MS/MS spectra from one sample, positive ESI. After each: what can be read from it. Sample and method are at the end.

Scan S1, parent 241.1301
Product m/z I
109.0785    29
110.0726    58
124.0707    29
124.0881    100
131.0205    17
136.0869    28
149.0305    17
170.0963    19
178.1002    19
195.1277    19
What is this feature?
Likely formula C10H16N4O3 ([M+H]+, ion C10H17N4O3+). RT = 21 s.
Annotated peaks: m/z 136.0869 C7H10N3+ | m/z 124.0881 C6H10N3+
Candidates for C10H16N4O3 [M+H]+, with the chance of each: Homocarnosine, NCCCC(=O)NC(Cc1cnc[nH]1)C(=O)O 30% | Balenine, Cn1cnc(CC(NC(=O)CCN)C(=O)O)c1 13% | Anserine, Cn1cncc1CC(NC(=O)CCN)C(=O)O 3% | other 54%

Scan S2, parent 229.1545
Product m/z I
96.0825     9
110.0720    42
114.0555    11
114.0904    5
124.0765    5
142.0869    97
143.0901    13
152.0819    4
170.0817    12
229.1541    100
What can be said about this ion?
[M]+ of C11H21N2O3, probably Tmap, CC(C(=O)N1CCCC1C(=O)[O-])[N+](C)(C)C. RT = 26 s.
Annotated peaks: m/z 229.1541 precursor | m/z 170.0817 C8H12NO3+ (C3H9N lost) | m/z 142.0869 C7H12NO2+ (C4H9NO lost) | m/z 124.0765 C7H10NO+ | m/z 114.0904 C6H12NO+ | m/z 114.0555 C5H8NO2+ | m/z 96.0825 C6H10N+
Candidates for C11H20N2O3 [M]+, with the chance of each: Tmap, CC(C(=O)N1CCCC1C(=O)[O-])[N+](C)(C)C 75% | other 25%

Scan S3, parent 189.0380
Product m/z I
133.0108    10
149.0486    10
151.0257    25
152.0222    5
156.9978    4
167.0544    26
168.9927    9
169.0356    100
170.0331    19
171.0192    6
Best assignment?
Ion formula probably C5H10NaO6+. This ion alone may not settle the call. Much of the strong signal is not assigned to this ion. RT = 188 s

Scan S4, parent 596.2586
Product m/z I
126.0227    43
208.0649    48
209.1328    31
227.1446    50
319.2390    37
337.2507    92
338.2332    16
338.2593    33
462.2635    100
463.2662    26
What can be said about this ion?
Tentatively 3-Sulfocholyltaurine, CC(CCC(=O)NCCS(=O)(=O)O)C1CCC2C3C(O)CC4CC(OS(=O)(=O)O)CCC4(C)C3CC(O)C12C or a related isomer (C26H45NO10S2, [M+H]+). Class: Steroids and steroid derivatives. RT = 201 s.
Annotated peaks: m/z 337.2507 C24H33O+ | m/z 319.2390 C24H31+ | m/z 209.1328 C16H17+ | m/z 208.0649 C7H14NO4S+ | m/z 126.0227 C2H8NO3S+
Candidates for C26H45NO10S2 [M+H]+, with the chance of each: 3-Sulfocholyltaurine, CC(CCC(=O)NCCS(=O)(=O)O)C1CCC2C3C(O)CC4CC(OS(=O)(=O)O)CCC4(C)C3CC(O)C12C 40% | CC(CCC(=O)NCCS(=O)(=O)O)C1CCC2C3C(OS(=O)(=O)O)CC4CC(O)CCC4(C)C3CC(O)C12C 13% | CC(CCC(=O)NCCS(=O)(=O)O)C1CCC2C3C(OS(=O)(=O)O)C(O)C4CC(O)CCC4(C)C3CCC12C 6% | other 41%

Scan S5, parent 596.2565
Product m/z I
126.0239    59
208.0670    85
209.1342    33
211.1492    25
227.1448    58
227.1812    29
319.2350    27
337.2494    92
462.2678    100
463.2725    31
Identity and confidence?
Tentatively 3-Sulfocholyltaurine, CC(CCC(=O)NCCS(=O)(=O)O)C1CCC2C3C(O)CC4CC(OS(=O)(=O)O)CCC4(C)C3CC(O)C12C or a related isomer (C26H45NO10S2, [M+H]+). Class: Steroids and steroid derivatives. RT = 202 s.
Annotated peaks: m/z 337.2494 C24H33O+ | m/z 211.1492 C16H19+ | m/z 126.0239 C2H8NO3S+
Candidates for C26H45NO10S2 [M+H]+, with the chance of each: 3-Sulfocholyltaurine, CC(CCC(=O)NCCS(=O)(=O)O)C1CCC2C3C(O)CC4CC(OS(=O)(=O)O)CCC4(C)C3CC(O)C12C 25% | CC(CCC(=O)NCCS(=O)(=O)O)C1CCC2C3C(OS(=O)(=O)O)CC4CC(O)CCC4(C)C3CC(O)C12C 5% | CC(CCC(=O)NCCS(=O)(=O)O)C1CCC2C3C(O)CC4CC(O)CCC4(C)C3CC(OS(=O)(=O)O)C12C (in silico) 4% | CC(CCC(=O)NCCS(=O)(=O)O)C1CCC2C3C(OS(=O)(=O)O)C(O)C4CC(O)CCC4(C)C3CCC12C 3% | other 63%

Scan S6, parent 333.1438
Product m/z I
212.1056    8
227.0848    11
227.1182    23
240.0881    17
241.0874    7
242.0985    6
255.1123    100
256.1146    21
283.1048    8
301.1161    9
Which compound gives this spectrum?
Likely formula C17H20N2O5 ([M+H]+, ion C17H21N2O5+). RT = 219 s.
Annotated peaks: m/z 301.1161 C16H17N2O4+ (CH4O lost) | m/z 283.1048 C16H15N2O3+ (CH6O2 lost) | m/z 255.1123 C15H15N2O2+ (C2H6O3 lost) | m/z 241.0874 C15H13O3+ (C2H8N2O2 lost) | m/z 240.0881 C11H14NO5+ (C6H7N lost) | m/z 227.1182 C14H15N2O+ | m/z 212.1056 C14H14NO+

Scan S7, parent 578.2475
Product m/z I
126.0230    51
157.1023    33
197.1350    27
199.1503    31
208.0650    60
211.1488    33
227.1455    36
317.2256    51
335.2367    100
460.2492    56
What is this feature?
Ion formula probably C26H44NO9S2+. RT = 219 s.
Annotated peaks: m/z 317.2256 C24H29+ | m/z 211.1488 C16H19+ | m/z 208.0650 C7H14NO4S+ | m/z 157.1023 C12H13+ | m/z 126.0230 C2H8NO3S+
Candidates for C26H45NO10S2 [M+H-H2O]+, with the chance of each: 3-Sulfocholyltaurine, CC(CCC(=O)NCCS(=O)(=O)O)C1CCC2C3C(O)CC4CC(OS(=O)(=O)O)CCC4(C)C3CC(O)C12C 11% | other 89%

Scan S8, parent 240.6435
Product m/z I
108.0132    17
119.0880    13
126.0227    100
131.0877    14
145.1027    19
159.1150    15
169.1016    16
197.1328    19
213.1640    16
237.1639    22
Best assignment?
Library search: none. Formula: undetermined. RT = 254 s

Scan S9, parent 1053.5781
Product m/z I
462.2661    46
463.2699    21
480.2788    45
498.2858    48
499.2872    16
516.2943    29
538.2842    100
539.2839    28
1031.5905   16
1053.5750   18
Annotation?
Composition C52H90N2NaO14S2+; not identified further. Class: Steroids and steroid derivatives. RT = 255 s

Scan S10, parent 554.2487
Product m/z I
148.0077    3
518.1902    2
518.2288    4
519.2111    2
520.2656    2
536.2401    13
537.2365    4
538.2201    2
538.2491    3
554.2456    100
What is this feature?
Ion formula probably C29H36N3O8+. A better scan would help confirm this. RT = 257 s.
Annotated peaks: m/z 554.2456 precursor | m/z 538.2201 C28H32N3O8+ (CH4 lost) | m/z 536.2401 C29H34N3O7+ (H2O lost) | m/z 519.2111 C29H31N2O7+ (H2O + NH3 lost) | m/z 518.2288 C29H32N3O6+ (2 H2O lost)

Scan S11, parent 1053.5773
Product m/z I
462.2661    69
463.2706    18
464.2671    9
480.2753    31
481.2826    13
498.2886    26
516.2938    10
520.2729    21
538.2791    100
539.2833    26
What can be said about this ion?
Composition C52H90N2NaO14S2+; not identified further. RT = 258 s

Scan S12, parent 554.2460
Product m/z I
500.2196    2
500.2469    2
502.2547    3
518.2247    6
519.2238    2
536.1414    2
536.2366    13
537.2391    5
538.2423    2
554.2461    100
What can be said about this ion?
Ion formula probably C29H36N3O8+. A better scan would help confirm this. RT = 258 s.
Annotated peaks: m/z 554.2461 precursor | m/z 536.2366 C29H34N3O7+ (H2O lost) | m/z 518.2247 C29H32N3O6+ (2 H2O lost) | m/z 500.2196 C29H30N3O5+ (3 H2O lost)

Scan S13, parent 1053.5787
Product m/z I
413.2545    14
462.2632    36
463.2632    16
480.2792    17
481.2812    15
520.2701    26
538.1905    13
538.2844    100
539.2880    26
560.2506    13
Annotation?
Composition C52H90N2NaO14S2+; not identified further. Much of the strong signal is not assigned to this ion. RT = 268 s

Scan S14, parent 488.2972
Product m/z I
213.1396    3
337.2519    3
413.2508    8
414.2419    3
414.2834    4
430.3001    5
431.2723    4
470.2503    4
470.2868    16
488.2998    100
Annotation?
[M+Na]+ of C26H43NO6, probably glycocholic acid, CC(CCC(=O)NCC(=O)O)C1CCC2C3C(O)CC4CC(O)CCC4(C)C3CC(O)C12C. Class: Steroids and steroid derivatives. A better scan would help confirm this. RT = 275 s.
Annotated peaks: m/z 488.2998 precursor | m/z 470.2868 C26H41NNaO5+ (H2O lost) | m/z 431.2723 C24H40NaO5+ (C2H3NO lost) | m/z 430.3001 C26H40NO4+ (H3NaO2 lost)
Candidates for C26H43NO6 [M+Na]+, with the chance of each: glycocholic acid, CC(CCC(=O)NCC(=O)O)C1CCC2C3C(O)CC4CC(O)CCC4(C)C3CC(O)C12C 71% | CC(CCC(=O)NCC(=O)O)C1CCC2C3(O)CCC4CC(O)CCC4(C)C3CC(O)C12C 3% | other 26%

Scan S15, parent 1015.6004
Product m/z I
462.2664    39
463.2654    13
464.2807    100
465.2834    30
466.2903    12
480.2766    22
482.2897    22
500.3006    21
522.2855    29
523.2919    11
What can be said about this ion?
Ion formula probably C54H88NaO16+. This ion alone may not settle the call. RT = 284 s

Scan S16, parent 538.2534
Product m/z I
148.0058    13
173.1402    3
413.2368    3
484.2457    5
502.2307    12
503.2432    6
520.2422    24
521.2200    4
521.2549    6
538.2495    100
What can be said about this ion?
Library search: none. Formula: undetermined. Mass differences fit H2O to 520.2422, 2 H2O to 502.2307. RT = 285 s

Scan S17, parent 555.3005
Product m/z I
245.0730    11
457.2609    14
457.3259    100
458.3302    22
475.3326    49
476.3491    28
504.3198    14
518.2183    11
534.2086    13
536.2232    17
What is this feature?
Likely formula C27H48O8S ([M+Na]+, ion C27H48NaO8S+). Class: Steroids and steroid derivatives. A better scan would help confirm this. RT = 293 s.
Annotated peaks: m/z 475.3326 C25H47O8+ (C2HNaS lost) | m/z 457.3259 C27H46NaO4+ (H2O4S lost)

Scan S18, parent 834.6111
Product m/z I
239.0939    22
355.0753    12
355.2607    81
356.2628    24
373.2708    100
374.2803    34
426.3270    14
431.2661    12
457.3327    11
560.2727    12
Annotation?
Ion formula probably C48H84NO10+. RT = 299 s.
Annotated peaks: m/z 457.3327 C29H45O4+ | m/z 431.2661 C22H39O8+ | m/z 373.2708 C24H37O3+ | m/z 355.2607 C24H35O2+

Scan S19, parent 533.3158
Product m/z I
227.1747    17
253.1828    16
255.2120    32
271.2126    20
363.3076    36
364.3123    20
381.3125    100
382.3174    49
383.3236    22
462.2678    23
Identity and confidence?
Composition C27H49O8S+; not identified further. Class: Steroids and steroid derivatives. RT = 301 s.
Annotated peaks: m/z 271.2126 C16H31OS+ | m/z 253.1828 C15H25O3+

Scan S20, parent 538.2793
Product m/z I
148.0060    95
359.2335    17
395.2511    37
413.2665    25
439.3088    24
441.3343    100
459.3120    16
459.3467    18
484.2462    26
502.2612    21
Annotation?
Composition C26H45NNaO7S+; not identified further. Class: Steroids and steroid derivatives. RT = 317 s.
Annotated peaks: m/z 459.3120 C26H44NaO5+ (HNO2S lost) | m/z 439.3088 C25H43O6+ (CH2NNaOS lost) | m/z 148.0060 C4H6NO3S+

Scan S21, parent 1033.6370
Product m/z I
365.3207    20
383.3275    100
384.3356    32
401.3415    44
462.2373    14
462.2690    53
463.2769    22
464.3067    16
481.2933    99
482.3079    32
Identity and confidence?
Likely formula C27H48O7S ([2M+H]+, ion C54H97O14S2+). Class: Steroids and steroid derivatives. This ion alone may not settle the call. RT = 327 s.
Annotated peaks: m/z 463.2769 C23H43O7S+ | m/z 383.3275 C27H43O+

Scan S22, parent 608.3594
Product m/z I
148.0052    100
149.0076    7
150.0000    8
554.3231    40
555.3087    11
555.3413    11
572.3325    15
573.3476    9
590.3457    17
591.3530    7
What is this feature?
Likely formula C31H55NO7S ([M+Na]+, ion C31H55NNaO7S+). Class: Steroids and steroid derivatives. This ion alone may not settle the call. RT = 330 s.
Annotated peaks: m/z 590.3457 C31H53NNaO6S+ (H2O lost) | m/z 555.3413 C30H51O7S+ (CH4NNa lost)

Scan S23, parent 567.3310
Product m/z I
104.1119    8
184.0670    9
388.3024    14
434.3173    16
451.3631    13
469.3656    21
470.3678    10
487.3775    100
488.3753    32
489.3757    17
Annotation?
Ion formula probably C29H52NaO7S+. Class: Steroids and steroid derivatives. RT = 368 s.
Annotated peaks: m/z 487.3775 C29H52NaO4+ (SO3 lost) | m/z 469.3656 C29H50NaO3+ (H2O4S lost)

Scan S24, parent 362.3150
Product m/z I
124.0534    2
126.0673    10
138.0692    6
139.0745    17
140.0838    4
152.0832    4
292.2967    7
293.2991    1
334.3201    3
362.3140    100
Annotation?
Ion formula probably C20H41N3NaO+. This ion alone may not settle the call. RT = 375 s

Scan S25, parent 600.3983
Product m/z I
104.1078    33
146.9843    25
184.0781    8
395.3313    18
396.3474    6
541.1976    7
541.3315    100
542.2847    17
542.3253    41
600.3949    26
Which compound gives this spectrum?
Likely formula C30H60NO7P ([M+Na]+, ion C30H60NNaO7P+). Class: Glycerophospholipids. RT = 422 s.
Annotated peaks: m/z 600.3949 precursor | m/z 542.3253 C26H50NNaO7P+ (C4H10 lost) | m/z 541.3315 C27H51NaO7P+ (C3H9N lost) | m/z 184.0781 C12H10NO+ | m/z 146.9843 C4H4O4P+ | m/z 104.1078 C5H14NO+

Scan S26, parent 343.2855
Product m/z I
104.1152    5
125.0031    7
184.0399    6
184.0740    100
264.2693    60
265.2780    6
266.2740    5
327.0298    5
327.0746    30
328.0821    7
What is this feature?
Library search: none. Ranked ion formulas (unconfirmed): C21H35N4+ (56% of fragment height). RT = 428 s

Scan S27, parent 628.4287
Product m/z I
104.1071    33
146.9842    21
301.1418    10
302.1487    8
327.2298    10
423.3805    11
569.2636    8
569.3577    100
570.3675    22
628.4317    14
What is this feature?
Probably LPC 24:1, C32H64NO7P, as [M+Na]+. RT = 456 s.
Annotated peaks: m/z 628.4317 precursor | m/z 569.3577 C29H55NaO7P+ (C3H9N lost) | m/z 146.9842 C4H4O4P+ | m/z 104.1071 C5H14NO+

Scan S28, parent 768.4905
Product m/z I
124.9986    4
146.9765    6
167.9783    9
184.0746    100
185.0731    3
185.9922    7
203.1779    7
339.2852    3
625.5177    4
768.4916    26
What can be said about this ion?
Ion formula probably C43H72NNaO7P+. This ion alone may not settle the call. RT = 464 s.
Annotated peaks: m/z 768.4916 precursor | m/z 185.9922 C4H6NNaO4P+

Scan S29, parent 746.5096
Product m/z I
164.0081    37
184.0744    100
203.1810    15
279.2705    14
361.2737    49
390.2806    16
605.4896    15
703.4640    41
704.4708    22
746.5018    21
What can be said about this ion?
Ion formula probably C41H74NNaO7P+. RT = 472 s.
Annotated peaks: m/z 746.5018 precursor | m/z 704.4708 C38H68NNaO7P+ (C3H6 lost) | m/z 703.4640 C39H69NaO7P+ (C2H5N lost) | m/z 605.4896 C39H66NaO3+ | m/z 279.2705 C19H35O+ | m/z 203.1810 C15H23+ | m/z 164.0081 C2H8NNaO4P+

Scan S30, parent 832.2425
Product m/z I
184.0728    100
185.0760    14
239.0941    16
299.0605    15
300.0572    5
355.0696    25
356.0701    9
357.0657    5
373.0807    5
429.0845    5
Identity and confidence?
Likely siloxane background ion. A better scan would help confirm this. RT = 494 s

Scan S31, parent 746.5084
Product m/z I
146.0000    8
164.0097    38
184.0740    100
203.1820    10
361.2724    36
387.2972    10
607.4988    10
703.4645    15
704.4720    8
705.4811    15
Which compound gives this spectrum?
Ion formula probably C41H74NNaO7P+. RT = 496 s.
Annotated peaks: m/z 703.4645 C39H69NaO7P+ (C2H5N lost) | m/z 387.2972 C20H45NaO3P+ | m/z 203.1820 C15H23+ | m/z 146.0000 C4H5NO3P+

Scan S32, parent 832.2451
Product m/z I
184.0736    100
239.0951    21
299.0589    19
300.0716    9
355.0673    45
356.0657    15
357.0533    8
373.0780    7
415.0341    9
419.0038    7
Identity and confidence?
Likely siloxane background ion. A better scan would help confirm this. RT = 511 s

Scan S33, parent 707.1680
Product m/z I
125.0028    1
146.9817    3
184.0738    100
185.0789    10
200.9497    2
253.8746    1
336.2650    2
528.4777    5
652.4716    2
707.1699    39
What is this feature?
Likely siloxane background ion. A better scan would help confirm this. RT = 511 s

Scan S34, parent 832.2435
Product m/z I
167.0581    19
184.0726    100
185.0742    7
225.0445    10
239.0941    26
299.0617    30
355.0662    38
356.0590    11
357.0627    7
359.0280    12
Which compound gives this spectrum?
Likely siloxane background ion. A better scan would help confirm this. RT = 512 s

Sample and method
Source given for the study: animalia
MS platform: maXis
Preparation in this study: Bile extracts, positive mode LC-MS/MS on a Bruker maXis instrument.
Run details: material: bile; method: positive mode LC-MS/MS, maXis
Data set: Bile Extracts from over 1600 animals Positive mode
Tags: Bile Acids, Animals, Bile Salts
